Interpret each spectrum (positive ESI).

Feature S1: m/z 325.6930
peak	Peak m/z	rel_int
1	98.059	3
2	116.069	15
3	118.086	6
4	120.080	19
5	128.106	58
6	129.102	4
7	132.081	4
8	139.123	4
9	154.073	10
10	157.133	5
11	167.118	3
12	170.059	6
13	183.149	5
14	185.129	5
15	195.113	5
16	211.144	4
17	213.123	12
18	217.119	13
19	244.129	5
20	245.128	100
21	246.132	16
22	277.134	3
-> By mass alone: 118.086 C5H12NO2+, 116.069 C5H10NO2+. Elutes at 4.6 min.

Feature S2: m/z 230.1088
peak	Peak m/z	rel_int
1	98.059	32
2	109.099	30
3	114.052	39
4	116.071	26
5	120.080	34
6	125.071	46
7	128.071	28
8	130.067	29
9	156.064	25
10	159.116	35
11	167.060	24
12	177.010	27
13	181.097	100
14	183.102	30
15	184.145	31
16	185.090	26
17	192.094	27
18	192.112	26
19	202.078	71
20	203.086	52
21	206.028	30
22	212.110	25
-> Precursor loses C2H4 to 202.078. Elutes at 5.2 min.

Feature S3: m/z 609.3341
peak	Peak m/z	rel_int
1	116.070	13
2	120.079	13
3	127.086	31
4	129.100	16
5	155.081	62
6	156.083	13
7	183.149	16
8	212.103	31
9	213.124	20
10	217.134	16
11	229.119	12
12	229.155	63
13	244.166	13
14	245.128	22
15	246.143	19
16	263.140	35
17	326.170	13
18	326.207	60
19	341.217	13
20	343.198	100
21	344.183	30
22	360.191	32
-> Tentative composition C32H45N6O6+. This ion alone may not settle the call. Estimated probability 0.50. Elutes at 5.3 min.
Peaks:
116.070: C5H10NO2+
127.086: C6H11N2O+
129.100: C6H13N2O+
155.081: C7H11N2O2+
183.149: C10H19N2O+
212.103: C9H14N3O3+
213.124: C10H17N2O3+
217.134: C13H17N2O+
245.128: C14H17N2O2+
246.143: C10H20N3O4+

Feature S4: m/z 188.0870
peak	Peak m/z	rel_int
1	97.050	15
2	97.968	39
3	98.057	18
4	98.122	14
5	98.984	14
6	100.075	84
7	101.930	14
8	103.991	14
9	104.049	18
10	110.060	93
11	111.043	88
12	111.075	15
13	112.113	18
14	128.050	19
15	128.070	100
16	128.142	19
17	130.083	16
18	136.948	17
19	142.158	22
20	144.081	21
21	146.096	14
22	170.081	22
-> By mass alone: 112.113 C7H14N+. Elutes at 5.7 min.

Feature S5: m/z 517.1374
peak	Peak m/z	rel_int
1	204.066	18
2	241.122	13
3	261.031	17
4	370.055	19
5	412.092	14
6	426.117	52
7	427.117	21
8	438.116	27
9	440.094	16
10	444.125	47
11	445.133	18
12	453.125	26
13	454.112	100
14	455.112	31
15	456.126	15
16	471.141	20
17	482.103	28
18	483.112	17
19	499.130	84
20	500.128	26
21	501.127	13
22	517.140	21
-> Candidate ion formulas, none certain: C31H21N2O6+, score 0.21; C17H30N2O14P+, score 0.17; C19H25N4O13+, score 0.10. Precursor loses H2O to 499.130, H2O + NH3 to 482.103, CH2O2 + H2O to 453.125. Elutes at 8.1 min.

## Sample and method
Sample origin: Photorhabdus or Xenorhabdus
Mass spectrometer: impact
Preparation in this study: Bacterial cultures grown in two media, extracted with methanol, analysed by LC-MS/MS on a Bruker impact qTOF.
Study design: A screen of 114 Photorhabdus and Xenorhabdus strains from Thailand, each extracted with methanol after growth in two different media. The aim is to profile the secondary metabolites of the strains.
Method: Bruker impact qTOF LC-MS/MS
Material: bacterial culture extract
Extract: methanol
Project: PhotoXeno Thai screen
Repository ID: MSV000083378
